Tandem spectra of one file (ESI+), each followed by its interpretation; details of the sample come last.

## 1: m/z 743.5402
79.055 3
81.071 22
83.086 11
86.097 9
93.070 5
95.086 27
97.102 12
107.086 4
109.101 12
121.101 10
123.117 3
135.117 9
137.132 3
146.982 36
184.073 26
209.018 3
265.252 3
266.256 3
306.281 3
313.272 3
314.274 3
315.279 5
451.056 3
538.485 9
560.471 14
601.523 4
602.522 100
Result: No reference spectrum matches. No confident formula. By mass alone: 121.101 C9H13+, 109.101 C8H13+, 97.102 C7H13+, 95.086 C7H11+, 93.070 C7H9+, 86.097 C5H12N+, 83.086 C6H11+, 81.071 C6H9+. Eluted at 17.7 min.

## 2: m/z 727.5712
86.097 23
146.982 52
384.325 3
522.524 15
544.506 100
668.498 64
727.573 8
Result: Ion formula C39H81N2NaO6P+; adduct and structure open. Eluted at 17.7 min.

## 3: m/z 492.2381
90.977 4
91.055 5 C7H7+
105.070 45 C8H9+
107.049 55 C7H7O+
121.065 28 C8H9O+
131.086 6 C10H11+
133.065 85 C9H9O+
145.065 49 C10H9O+
147.081 16 C10H11O+
159.080 24 C11H11O+
163.075 100 C10H11O2+
171.080 9 C12H11O+
177.091 17 C11H13O2+
183.110 4
189.091 26 C12H13O2+
201.091 5 C13H13O2+
207.101 6
239.107 4 C16H15O2+
251.107 7 C17H15O2+
265.121 6
288.923 5
295.133 6 C19H19O3+
363.166 5
364.217 4
389.088 5
419.026 4
Result: Ion C29H34NO6+, likely [M+NH4]+ of C29H30O6; structure open. Class: Benzene and substituted derivatives. Eluted at 17.8 min.
Ranked candidates for C29H30O6 [M+NH4]+: c1ccc(OCC2CO2)c(Cc2cccc(Cc3ccccc3OCC3CO3)c2OCC2CO2)c1 (0.09) | CC(c1ccc(OCC2CO2)cc1)(c1ccc(OCC2CO2)cc1)c1ccc(OCC2CO2)cc1 (0.06) | c1cc(OCC2CO2)ccc1Cc1ccc(Cc2ccc(OCC3CO3)cc2)c(OCC2CO2)c1 (0.04) | other (0.81)

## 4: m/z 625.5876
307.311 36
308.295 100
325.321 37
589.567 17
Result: Ion formula C38H77N2O4+; adduct and structure open. Eluted at 18.0 min.

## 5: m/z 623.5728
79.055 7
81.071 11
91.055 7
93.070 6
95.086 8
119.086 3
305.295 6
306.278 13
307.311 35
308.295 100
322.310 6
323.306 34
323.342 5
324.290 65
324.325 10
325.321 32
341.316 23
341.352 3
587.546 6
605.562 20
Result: Ion C38H75N2O4+, likely [M+H]+ of C38H74N2O4; structure open. Eluted at 17.8 min.

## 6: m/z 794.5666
81.071 8 C6H9+
83.086 3
86.097 38 C5H12N+
93.071 3
95.086 13 C7H11+
97.102 5 C7H13+
109.102 5 C8H13+
121.101 6 C9H13+
135.117 3
146.982 100 C2H5NaO4P+
184.073 32
589.517 23 C36H70NaO4+
611.500 59
653.543 16
735.491 17
794.565 7 precursor
Result: Best ion formula, uncertain: C43H82NNaO8P+. Eluted at 17.9 min.

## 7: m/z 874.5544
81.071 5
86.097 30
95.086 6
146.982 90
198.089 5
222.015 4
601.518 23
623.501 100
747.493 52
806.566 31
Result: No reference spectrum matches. No confident formula. By mass alone: 95.086 C7H11+, 86.097 C5H12N+, 81.071 C6H9+. Possible markers: 86.097 (leucine or isoleucine immonium). Eluted at 17.7 min.

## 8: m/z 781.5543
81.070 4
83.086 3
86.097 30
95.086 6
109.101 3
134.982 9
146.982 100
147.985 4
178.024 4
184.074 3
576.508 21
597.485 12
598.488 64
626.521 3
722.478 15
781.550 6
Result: Likely the lipid PC 34:2 (C42H80NO8P, [M+Na]+). The selected precursor is its M+1 isotope peak. Eluted at 17.9 min.

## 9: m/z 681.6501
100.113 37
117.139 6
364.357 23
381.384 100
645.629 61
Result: Ion formula C42H85N2O4+; adduct and structure open. Eluted at 17.9 min.

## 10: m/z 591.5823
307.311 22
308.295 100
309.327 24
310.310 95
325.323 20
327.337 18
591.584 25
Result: Ion C38H75N2O2+, likely [M+H]+ of C38H74N2O2; structure open. Eluted at 17.8 min.

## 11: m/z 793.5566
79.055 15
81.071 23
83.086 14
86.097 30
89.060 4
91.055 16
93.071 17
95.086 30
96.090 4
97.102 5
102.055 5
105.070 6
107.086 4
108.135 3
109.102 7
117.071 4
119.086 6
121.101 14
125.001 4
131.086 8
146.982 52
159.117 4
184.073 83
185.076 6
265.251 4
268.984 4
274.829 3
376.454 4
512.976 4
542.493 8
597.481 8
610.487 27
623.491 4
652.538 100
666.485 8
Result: Ion formula C45H79NO8P+; adduct and structure open. Class: Glycerophospholipids. The selected precursor is its M+1 isotope peak. Eluted at 17.8 min.

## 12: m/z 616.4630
85.102 26 C6H13+
87.045 8 C4H7O2+
89.060 100 C4H9O2+
117.091 9 C6H13O2+
132.165 4
133.086 59 C6H13O3+
177.112 9 C8H17O4+
394.354 5
437.035 5
522.757 4
Result: [M+NH4]+ of C30H62O11; a weak lead is CCCCCCCCCCOCCOCCOCCOCCOCCOCCOCCOCCOCCOCCO or something close to it. Class: Organooxygen compounds. Eluted at 17.9 min.
Ranked candidates for C30H62O11 [M+NH4]+: CCCCCCCCCCOCCOCCOCCOCCOCCOCCOCCOCCOCCOCCO (0.37) | other (0.63)

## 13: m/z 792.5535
79.055 10 C6H7+
81.071 18 C6H9+
83.086 8 C6H11+
86.097 12 C5H12N+
91.055 14 C7H7+
93.070 15 C7H9+
95.086 23 C7H11+
97.102 7 C7H13+
105.071 6 C8H9+
107.086 9 C8H11+
109.102 13 C8H13+
117.071 6 C9H9+
119.086 9 C9H11+
121.101 11 C9H13+
131.086 8 C10H11+
133.101 6 C10H13+
135.117 6 C10H15+
145.101 3
146.982 6
184.073 100 C5H15NO4P+
339.289 3
609.481 7
651.534 83
Result: Best ion formula, uncertain: C45H79NO8P+. Class: Glycerophospholipids. Eluted at 18.0 min.

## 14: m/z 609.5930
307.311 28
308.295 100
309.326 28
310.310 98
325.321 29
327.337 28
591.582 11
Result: Ion formula C38H77N2O3+; adduct and structure open. Eluted at 17.8 min.

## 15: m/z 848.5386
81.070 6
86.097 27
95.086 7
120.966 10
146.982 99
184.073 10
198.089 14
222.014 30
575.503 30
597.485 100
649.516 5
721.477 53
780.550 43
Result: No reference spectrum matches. No confident formula. By mass alone: 95.086 C7H11+, 86.097 C5H12N+, 81.070 C6H9+. Eluted at 17.7 min.

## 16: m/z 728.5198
86.097 32 C5H12N+
95.086 9 C7H11+
109.101 5 C8H13+
146.982 100 C2H5NaO4P+
523.469 26
545.441 31
545.513 15
669.444 8
669.501 11
728.515 6 precursor
Result: Ion C38H76NNaO8P+, likely [M+Na]+ of C38H76NO8P; structure open. Class: Glycerophospholipids. Eluted at 17.7 min.

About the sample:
Organism or sample type: Homo sapiens
Instrument: Exactive (Thermo Scientific)
Sample metadata: material: hepatoma cells; strain: HepG2; extract: chloroform/methanol; treatment: untreated control
Study: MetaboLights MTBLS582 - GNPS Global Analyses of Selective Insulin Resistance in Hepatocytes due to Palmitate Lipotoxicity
Keywords: Homo sapiens
Accession: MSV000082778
